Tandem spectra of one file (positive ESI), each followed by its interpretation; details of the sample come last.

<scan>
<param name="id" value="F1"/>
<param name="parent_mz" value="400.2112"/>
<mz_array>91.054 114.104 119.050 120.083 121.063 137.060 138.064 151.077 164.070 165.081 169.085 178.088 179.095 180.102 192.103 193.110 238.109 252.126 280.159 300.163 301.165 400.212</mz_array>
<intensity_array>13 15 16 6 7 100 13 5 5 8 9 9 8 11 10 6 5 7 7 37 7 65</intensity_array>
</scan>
Small ions: 151.077 C9H11O2+, 91.054 C7H7+. No formula scored well. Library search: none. tR 4.6 min.

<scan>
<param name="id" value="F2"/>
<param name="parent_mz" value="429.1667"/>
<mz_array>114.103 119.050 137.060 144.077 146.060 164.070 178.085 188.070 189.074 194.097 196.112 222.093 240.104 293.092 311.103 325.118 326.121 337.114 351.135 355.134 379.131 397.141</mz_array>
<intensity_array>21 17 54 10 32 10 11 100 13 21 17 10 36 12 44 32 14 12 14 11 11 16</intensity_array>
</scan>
Best ion formula, uncertain: C22H25N2O7+. Confidence 0.80. tR 4.7 min.
Annotated peaks: 397.141 = C21H21N2O6+ loss of CH4O | 379.131 = C21H19N2O5+ loss of CH6O2 | 351.135 = C20H19N2O4+ loss of C2H6O3 | 325.118 = C15H19NO7+• | 311.103 = C14H17NO7+• | 293.092 = C14H15NO6+• | 240.104 = C15H14NO2+ | 222.093 = C15H12NO+ | 194.097 = C14H12N+ | 119.050 = C8H7O+

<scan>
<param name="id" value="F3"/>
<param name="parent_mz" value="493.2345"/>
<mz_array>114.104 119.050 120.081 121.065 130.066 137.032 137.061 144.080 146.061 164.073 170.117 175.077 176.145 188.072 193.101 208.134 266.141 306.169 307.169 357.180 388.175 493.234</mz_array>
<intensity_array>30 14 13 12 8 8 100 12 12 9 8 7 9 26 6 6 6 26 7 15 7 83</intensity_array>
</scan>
Best ion formula, uncertain: C28H33N2O6+. Confidence 0.59. tR 4.7 min.
Annotated peaks: 493.234 = C28H33N2O6+ (precursor) | 266.141 = C14H20NO4+ | 208.134 = C12H18NO2+ | 188.072 = C11H10NO2+ | 176.145 = C12H18N+ | 175.077 = C11H11O2+ | 146.061 = C9H8NO+ | 130.066 = C9H8N+ | 121.065 = C8H9O+ | 120.081 = C8H10N+ | 119.050 = C8H7O+

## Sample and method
Source given for the study: food metagenome
Acquired on: maXis
Extract: ethanol-water (19:1)
Material: Olives_NFS
Method: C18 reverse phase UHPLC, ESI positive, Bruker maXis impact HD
Setting: solid material, frozen
Food category: food_source_plant
Data set: GFOP - Food - Beverage - Data set 1
